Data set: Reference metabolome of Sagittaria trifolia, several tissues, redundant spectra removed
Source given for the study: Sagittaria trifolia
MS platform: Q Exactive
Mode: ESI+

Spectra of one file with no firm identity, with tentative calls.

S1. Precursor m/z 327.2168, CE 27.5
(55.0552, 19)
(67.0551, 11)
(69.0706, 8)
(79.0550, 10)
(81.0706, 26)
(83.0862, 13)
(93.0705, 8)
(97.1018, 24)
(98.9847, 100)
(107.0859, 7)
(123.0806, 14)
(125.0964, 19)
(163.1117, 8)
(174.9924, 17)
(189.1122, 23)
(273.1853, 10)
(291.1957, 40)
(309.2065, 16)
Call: C18H31O5+; most likely C18H30O5 as [M+H]+. No structure assigned. Estimated probability 0.75.
Fragment ions: 55.0552 C4H7+; 67.0551 C5H7+; 69.0706 C5H9+; 79.0550 C6H7+; 81.0706 C6H9+; 83.0862 C6H11+; 93.0705 C7H9+; 97.1018 C7H13+; 107.0859 C8H11+; 123.0806 C8H11O+; 125.0964 C8H13O+; 163.1117 C11H15O+; 189.1122 C9H17O4+; 273.1853 C18H25O2+ loss of 3 H2O; 291.1957 C18H27O3+ loss of 2 H2O; 309.2065 C18H29O4+ loss of H2O

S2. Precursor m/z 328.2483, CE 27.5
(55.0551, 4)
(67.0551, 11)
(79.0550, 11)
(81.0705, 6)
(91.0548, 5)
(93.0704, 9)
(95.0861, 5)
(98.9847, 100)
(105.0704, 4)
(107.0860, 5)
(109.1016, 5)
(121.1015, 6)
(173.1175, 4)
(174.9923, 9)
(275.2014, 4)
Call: C18H34NO4+; most likely C18H30O4 as [M+NH4]+. No structure assigned. Some main peaks are unassigned, so the spectrum may be mixed.

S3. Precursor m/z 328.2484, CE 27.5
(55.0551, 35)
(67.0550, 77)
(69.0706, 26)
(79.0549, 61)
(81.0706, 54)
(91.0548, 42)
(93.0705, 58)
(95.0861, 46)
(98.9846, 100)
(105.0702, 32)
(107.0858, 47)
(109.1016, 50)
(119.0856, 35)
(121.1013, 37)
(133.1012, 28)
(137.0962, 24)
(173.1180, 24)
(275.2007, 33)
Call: C18H34NO4+; most likely C18H30O4 as [M+NH4]+. No structure assigned. Estimated probability 0.88.
Fragment ions: 55.0551 C4H7+; 67.0550 C5H7+; 69.0706 C5H9+; 79.0549 C6H7+; 81.0706 C6H9+; 91.0548 C7H7+; 93.0705 C7H9+; 95.0861 C7H11+; 105.0702 C8H9+; 107.0858 C8H11+; 109.1016 C8H13+; 119.0856 C9H11+; 121.1013 C9H13+; 133.1012 C10H13+; 137.0962 C9H13O+; 173.1180 C9H17O3+; 275.2007 C18H27O2+ loss of 2 H2O + NH3

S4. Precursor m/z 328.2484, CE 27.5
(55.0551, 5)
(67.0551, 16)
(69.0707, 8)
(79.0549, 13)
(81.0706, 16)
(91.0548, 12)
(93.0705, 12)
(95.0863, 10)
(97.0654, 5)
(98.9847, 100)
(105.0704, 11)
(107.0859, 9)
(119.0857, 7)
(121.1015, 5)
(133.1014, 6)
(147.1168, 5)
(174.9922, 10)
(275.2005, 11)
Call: C18H34NO4+; most likely C18H30O4 as [M+NH4]+. No structure assigned. Some main peaks are unassigned, so the spectrum may be mixed.

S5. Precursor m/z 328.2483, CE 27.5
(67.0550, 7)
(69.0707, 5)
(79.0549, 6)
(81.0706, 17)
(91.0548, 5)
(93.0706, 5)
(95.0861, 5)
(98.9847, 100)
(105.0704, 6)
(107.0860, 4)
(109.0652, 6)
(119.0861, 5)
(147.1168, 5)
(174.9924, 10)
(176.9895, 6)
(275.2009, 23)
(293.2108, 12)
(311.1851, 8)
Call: C18H34NO4+; most likely C18H30O4 as [M+NH4]+. No structure assigned. Some main peaks are unassigned, so the spectrum may be mixed.

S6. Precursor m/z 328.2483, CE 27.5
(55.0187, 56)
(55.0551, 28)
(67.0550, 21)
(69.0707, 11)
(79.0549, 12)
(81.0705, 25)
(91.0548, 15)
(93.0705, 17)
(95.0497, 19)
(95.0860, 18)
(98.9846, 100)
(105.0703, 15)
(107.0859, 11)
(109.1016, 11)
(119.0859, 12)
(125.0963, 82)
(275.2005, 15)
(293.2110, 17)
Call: C18H34NO4+; most likely C18H30O4 as [M+NH4]+. No structure assigned. Estimated probability 0.95.
Fragment ions: 55.0187 C3H3O+; 55.0551 C4H7+; 67.0550 C5H7+; 69.0707 C5H9+; 79.0549 C6H7+; 81.0705 C6H9+; 91.0548 C7H7+; 93.0705 C7H9+; 95.0497 C6H7O+; 95.0860 C7H11+; 105.0703 C8H9+; 107.0859 C8H11+; 109.1016 C8H13+; 119.0859 C9H11+; 125.0963 C8H13O+; 275.2005 C18H27O2+ loss of 2 H2O + NH3; 293.2110 C18H29O3+ loss of H2O + NH3

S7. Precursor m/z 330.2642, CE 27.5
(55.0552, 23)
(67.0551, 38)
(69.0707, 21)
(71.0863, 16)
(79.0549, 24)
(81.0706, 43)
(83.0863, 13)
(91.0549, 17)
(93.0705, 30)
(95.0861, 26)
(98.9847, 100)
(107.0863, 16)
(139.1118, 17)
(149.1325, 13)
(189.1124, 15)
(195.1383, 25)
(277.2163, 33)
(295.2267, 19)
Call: C18H36NO4+; most likely C18H32O4 as [M+NH4]+. No structure assigned. Estimated probability 0.94.
Fragment ions: 55.0552 C4H7+; 67.0551 C5H7+; 69.0707 C5H9+; 71.0863 C5H11+; 79.0549 C6H7+; 81.0706 C6H9+; 83.0863 C6H11+; 91.0549 C7H7+; 93.0705 C7H9+; 95.0861 C7H11+; 107.0863 C8H11+; 139.1118 C9H15O+; 149.1325 C11H17+; 189.1124 C9H17O4+; 277.2163 C18H29O2+ loss of 2 H2O + NH3; 295.2267 C18H31O3+ loss of H2O + NH3

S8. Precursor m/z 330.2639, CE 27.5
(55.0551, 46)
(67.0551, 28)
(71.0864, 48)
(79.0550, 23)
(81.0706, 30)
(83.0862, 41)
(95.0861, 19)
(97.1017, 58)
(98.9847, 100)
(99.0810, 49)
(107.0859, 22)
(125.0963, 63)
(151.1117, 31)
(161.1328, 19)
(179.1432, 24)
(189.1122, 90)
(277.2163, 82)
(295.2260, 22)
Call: C18H36NO4+; most likely C18H32O4 as [M+NH4]+. No structure assigned. Likely class: Fatty Acyls. Estimated probability 0.97.
Fragment ions: 55.0551 C4H7+; 67.0551 C5H7+; 71.0864 C5H11+; 79.0550 C6H7+; 81.0706 C6H9+; 83.0862 C6H11+; 95.0861 C7H11+; 97.1017 C7H13+; 99.0810 C6H11O+; 107.0859 C8H11+; 125.0963 C8H13O+; 151.1117 C10H15O+; 161.1328 C12H17+; 179.1432 C12H19O+; 189.1122 C9H17O4+; 277.2163 C18H29O2+ loss of 2 H2O + NH3

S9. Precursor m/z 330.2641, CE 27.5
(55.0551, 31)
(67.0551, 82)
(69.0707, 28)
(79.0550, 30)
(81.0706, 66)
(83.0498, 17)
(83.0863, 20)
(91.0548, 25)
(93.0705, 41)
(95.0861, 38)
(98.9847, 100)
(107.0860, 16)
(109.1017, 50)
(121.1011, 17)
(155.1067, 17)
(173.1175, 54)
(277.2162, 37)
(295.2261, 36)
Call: C18H36NO4+; most likely C18H32O4 as [M+NH4]+. No structure assigned. Estimated probability 0.97.
Fragment ions: 55.0551 C4H7+; 67.0551 C5H7+; 69.0707 C5H9+; 79.0550 C6H7+; 81.0706 C6H9+; 83.0498 C5H7O+; 83.0863 C6H11+; 91.0548 C7H7+; 93.0705 C7H9+; 95.0861 C7H11+; 107.0860 C8H11+; 109.1017 C8H13+; 121.1011 C9H13+; 155.1067 C9H15O2+; 173.1175 C9H17O3+; 277.2162 C18H29O2+ loss of 2 H2O + NH3

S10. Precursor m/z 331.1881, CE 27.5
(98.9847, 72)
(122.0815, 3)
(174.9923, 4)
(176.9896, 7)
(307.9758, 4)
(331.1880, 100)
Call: Tentative composition C18H28NaO4+. Estimated probability 0.78.

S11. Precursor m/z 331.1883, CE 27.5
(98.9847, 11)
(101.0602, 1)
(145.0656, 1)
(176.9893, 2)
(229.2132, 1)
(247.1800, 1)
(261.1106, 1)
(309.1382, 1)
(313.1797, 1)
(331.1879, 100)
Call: Tentative composition C18H28NaO4+. Estimated probability 0.79.
Fragment ions: 101.0602 C5H9O2+; 145.0656 C10H9O+; 261.1106 C13H18NaO4+ loss of C5H10; 331.1879 C18H28NaO4+ precursor

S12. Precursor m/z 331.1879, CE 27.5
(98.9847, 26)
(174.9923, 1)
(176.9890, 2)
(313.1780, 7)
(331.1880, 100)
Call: Tentative composition C18H28NaO4+. Estimated probability 0.78.
Fragment ions: 313.1780 C18H26NaO3+ loss of H2O; 331.1880 C18H28NaO4+ precursor

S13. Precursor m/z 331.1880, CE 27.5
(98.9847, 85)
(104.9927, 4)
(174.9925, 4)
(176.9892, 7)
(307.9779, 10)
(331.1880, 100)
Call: Tentative composition C18H28NaO4+. Estimated probability 0.78.

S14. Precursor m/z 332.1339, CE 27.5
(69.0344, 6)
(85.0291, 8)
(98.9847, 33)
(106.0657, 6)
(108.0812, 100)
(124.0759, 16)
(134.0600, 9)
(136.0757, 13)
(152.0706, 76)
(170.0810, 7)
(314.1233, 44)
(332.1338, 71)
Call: Tentatively Pyridoxine + O-Hex, Cc1ncc(COC2OC(CO)C(O)C(O)C2O)c(CO)c1O or a related isomer (C14H21NO8, [M+H]+). Likely class: Pyridines and derivatives. Estimated probability 0.67.
Fragment ions: 69.0344 C4H5O+; 85.0291 C4H5O2+; 106.0657 C7H8N+; 108.0812 C7H10N+; 124.0759 C7H10NO+; 134.0600 C8H8NO+; 136.0757 C8H10NO+; 152.0706 C8H10NO2+; 170.0810 C8H12NO3+; 314.1233 C14H20NO7+ loss of H2O; 332.1338 C14H22NO8+ precursor
Structure candidates for C14H21NO8 [M+H]+, most likely first: Pyridoxine + O-Hex, Cc1ncc(COC2OC(CO)C(O)C(O)C2O)c(CO)c1O 0.24; Cc1ncc(COCC2OC(O)C(O)C(O)C2O)c(CO)c1O 0.06; Cc1ncc(COC2(CO)OC(CO)C(O)C2O)c(CO)c1O 0.04; not listed 0.66

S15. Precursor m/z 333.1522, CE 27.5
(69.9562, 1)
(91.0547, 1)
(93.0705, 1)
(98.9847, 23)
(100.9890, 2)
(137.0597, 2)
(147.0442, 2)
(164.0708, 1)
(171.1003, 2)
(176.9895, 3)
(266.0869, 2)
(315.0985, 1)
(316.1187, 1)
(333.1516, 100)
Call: Neutral losses: C6H10O5 to 171.1003. Small ions: 93.0705 C7H9+. Tentative formulas, best first: C13H26NaO8+ (score 0.09, explains 47%).

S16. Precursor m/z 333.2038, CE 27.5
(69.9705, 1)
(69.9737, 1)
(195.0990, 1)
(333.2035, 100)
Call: Tentative composition C18H30NaO4+.

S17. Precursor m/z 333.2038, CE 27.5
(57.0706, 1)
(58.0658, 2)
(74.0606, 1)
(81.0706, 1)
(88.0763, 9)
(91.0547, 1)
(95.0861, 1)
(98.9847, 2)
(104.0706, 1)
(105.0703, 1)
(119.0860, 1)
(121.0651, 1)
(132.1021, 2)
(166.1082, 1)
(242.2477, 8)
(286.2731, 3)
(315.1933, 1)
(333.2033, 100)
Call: Tentative composition C18H30NaO4+. This spectrum alone may not be enough to confirm it.

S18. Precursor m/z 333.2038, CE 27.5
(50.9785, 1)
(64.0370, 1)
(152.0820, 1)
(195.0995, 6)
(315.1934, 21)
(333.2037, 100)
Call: Neutral losses: H2O to 315.1934. Tentative formulas, best first: C16H25N6O2+ (score 0.59, explains 78%); C18H30NaO4+ (score 0.40, explains 67%). The first would be C16H24N6O2 as [M+H]+. Under C16H25N6O2+: fragments: 315.1934 C16H23N6O+, 195.0995 C7H11N6O+, 152.0820 C7H10N3O+.

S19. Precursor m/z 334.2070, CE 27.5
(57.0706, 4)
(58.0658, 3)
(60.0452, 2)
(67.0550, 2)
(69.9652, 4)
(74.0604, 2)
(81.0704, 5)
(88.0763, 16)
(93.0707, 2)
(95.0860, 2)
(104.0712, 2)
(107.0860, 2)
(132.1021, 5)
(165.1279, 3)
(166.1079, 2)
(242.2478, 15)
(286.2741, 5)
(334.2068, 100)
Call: Small ions: 166.1079 C6H16NO4+, 132.1021 C6H14NO2+, 107.0860 C8H11+, 104.0712 C4H10NO2+, 95.0860 C7H11+, 88.0763 C4H10NO+, 81.0704 C6H9+, 74.0604 C3H8NO+.

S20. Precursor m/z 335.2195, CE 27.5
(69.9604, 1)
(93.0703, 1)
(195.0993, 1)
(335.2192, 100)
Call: C18H32NaO4+; most likely C18H32O4 as [M+Na]+. No structure assigned. Estimated probability 0.78.
Fragment ions: 93.0703 C7H9+; 195.0993 C9H16NaO3+; 335.2192 C18H32NaO4+ precursor

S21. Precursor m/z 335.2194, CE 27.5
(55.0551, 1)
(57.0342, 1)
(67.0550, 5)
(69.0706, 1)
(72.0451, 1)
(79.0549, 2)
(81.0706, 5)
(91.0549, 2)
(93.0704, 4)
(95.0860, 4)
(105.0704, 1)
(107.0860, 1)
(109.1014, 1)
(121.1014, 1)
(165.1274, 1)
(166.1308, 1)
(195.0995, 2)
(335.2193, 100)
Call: C18H32NaO4+; most likely C18H32O4 as [M+Na]+. No structure assigned. Estimated probability 0.74.
Fragment ions: 55.0551 C4H7+; 57.0342 C3H5O+; 67.0550 C5H7+; 69.0706 C5H9+; 79.0549 C6H7+; 81.0706 C6H9+; 91.0549 C7H7+; 93.0704 C7H9+; 95.0860 C7H11+; 105.0704 C8H9+; 107.0860 C8H11+; 109.1014 C8H13+; 121.1014 C9H13+; 165.1274 C11H17O+; 195.0995 C9H16NaO3+; 335.2193 C18H32NaO4+ precursor

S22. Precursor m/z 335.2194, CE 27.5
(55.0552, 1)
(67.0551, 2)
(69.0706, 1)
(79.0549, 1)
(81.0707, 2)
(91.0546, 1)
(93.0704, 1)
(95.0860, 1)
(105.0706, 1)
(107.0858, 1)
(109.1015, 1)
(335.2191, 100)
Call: C18H32NaO4+; most likely C18H32O4 as [M+Na]+. No structure assigned. Estimated probability 0.74.
Fragment ions: 55.0552 C4H7+; 67.0551 C5H7+; 69.0706 C5H9+; 79.0549 C6H7+; 81.0707 C6H9+; 91.0546 C7H7+; 93.0704 C7H9+; 95.0860 C7H11+; 105.0706 C8H9+; 107.0858 C8H11+; 109.1015 C8H13+; 335.2191 C18H32NaO4+ precursor

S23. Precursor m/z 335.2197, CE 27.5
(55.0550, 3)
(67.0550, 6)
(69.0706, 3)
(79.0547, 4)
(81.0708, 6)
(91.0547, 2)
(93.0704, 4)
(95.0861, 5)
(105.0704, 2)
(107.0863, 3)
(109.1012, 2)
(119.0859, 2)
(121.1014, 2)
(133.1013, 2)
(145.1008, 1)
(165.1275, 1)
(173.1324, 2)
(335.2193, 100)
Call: C18H32NaO4+; most likely C18H32O4 as [M+Na]+. No structure assigned. Estimated probability 0.75.
Fragment ions: 55.0550 C4H7+; 67.0550 C5H7+; 69.0706 C5H9+; 79.0547 C6H7+; 81.0708 C6H9+; 91.0547 C7H7+; 93.0704 C7H9+; 95.0861 C7H11+; 105.0704 C8H9+; 107.0863 C8H11+; 109.1012 C8H13+; 119.0859 C9H11+; 121.1014 C9H13+; 133.1013 C10H13+; 145.1008 C11H13+; 165.1275 C11H17O+; 173.1324 C13H17+; 335.2193 C18H32NaO4+ precursor

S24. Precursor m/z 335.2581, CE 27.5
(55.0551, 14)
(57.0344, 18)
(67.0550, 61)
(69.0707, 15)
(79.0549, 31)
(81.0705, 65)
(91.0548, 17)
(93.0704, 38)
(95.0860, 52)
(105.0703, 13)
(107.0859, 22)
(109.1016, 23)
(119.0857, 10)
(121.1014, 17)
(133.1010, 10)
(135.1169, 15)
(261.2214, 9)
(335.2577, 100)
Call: Tentatively the lipid MG 18:3 (C21H36O4, [M+H-H2O]+). Estimated probability 0.60.
Fragment ions: 55.0551 C4H7+; 57.0344 C3H5O+; 67.0550 C5H7+; 69.0707 C5H9+; 79.0549 C6H7+; 81.0705 C6H9+; 91.0548 C7H7+; 93.0704 C7H9+; 95.0860 C7H11+; 105.0703 C8H9+; 107.0859 C8H11+; 109.1016 C8H13+; 119.0857 C9H11+; 121.1014 C9H13+; 133.1010 C10H13+; 135.1169 C10H15+; 261.2214 C18H29O+ loss of C3H6O2; 335.2577 C21H35O3+ precursor

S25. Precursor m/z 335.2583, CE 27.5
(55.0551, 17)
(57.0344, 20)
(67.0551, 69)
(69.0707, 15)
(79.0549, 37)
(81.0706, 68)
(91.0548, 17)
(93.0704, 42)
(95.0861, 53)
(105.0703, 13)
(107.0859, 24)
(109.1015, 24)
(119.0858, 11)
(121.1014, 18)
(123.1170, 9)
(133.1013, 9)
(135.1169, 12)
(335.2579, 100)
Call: Tentatively the lipid MG 18:3 (C21H36O4, [M+H-H2O]+). Estimated probability 0.60.
Fragment ions: 55.0551 C4H7+; 57.0344 C3H5O+; 67.0551 C5H7+; 69.0707 C5H9+; 79.0549 C6H7+; 81.0706 C6H9+; 91.0548 C7H7+; 93.0704 C7H9+; 95.0861 C7H11+; 105.0703 C8H9+; 107.0859 C8H11+; 109.1015 C8H13+; 119.0858 C9H11+; 121.1014 C9H13+; 123.1170 C9H15+; 133.1013 C10H13+; 135.1169 C10H15+; 335.2579 C21H35O3+ precursor
